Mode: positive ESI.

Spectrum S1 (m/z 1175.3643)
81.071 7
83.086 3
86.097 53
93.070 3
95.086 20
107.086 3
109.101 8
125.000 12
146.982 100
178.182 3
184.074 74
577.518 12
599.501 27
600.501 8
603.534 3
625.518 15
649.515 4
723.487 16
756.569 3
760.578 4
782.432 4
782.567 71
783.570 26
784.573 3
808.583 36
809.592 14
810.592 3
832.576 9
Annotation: Low-mass fragments fit 109.101 C8H13+, 95.086 C7H11+, 86.097 C5H12N+, 81.071 C6H9+. RT 13.0 min.

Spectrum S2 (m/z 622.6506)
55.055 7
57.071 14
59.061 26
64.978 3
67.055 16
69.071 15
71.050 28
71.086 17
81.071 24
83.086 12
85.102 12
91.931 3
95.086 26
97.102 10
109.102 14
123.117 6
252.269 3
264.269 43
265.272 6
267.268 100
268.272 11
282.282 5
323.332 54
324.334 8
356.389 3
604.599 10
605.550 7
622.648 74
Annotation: Ion formula probably C41H84NO2+. RT 14.5 min.
Peak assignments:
  55.055 C4H7+
  57.071 C4H9+
  67.055 C5H7+
  69.071 C5H9+
  71.050 C4H7O+
  71.086 C5H11+
  81.071 C6H9+
  83.086 C6H11+
  85.102 C6H13+
  95.086 C7H11+
  97.102 C7H13+
  109.102 C8H13+
  123.117 C9H15+
  264.269 C18H34N+
  267.268 C18H35O+
  282.282 C18H36NO+
  323.332 C22H43O+
  622.648 C41H84NO2+ (precursor)

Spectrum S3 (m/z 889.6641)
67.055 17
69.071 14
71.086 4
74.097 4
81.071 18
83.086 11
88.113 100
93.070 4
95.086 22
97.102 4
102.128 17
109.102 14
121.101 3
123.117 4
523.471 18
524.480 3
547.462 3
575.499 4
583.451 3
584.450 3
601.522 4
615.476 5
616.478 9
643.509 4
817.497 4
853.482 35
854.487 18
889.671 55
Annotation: Ion formula probably C55H94KO6+. Another ion of the same compound would help confirm this. RT 15.8 min.

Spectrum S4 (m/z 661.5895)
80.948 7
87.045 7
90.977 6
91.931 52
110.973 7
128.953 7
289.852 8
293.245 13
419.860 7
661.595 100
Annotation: The ion is C44H78NaO2+. Another ion of the same compound would help confirm this. RT 17.5 min.

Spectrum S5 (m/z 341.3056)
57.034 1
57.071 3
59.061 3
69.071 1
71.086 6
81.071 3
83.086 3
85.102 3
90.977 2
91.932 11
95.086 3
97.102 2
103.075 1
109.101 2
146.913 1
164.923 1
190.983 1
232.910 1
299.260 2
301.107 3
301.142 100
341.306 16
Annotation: The ion is C21H41O3+. Much of the strong signal is not assigned to this ion. RT 17.9 min.

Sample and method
Organism: Homo sapiens
Mass spectrometer: Q-Exactive
Preparation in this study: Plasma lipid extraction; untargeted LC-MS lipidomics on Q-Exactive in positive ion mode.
Method: positive mode LC-MS, Q-Exactive
Clinical group: early-stage lung cancer
Material: plasma
Study: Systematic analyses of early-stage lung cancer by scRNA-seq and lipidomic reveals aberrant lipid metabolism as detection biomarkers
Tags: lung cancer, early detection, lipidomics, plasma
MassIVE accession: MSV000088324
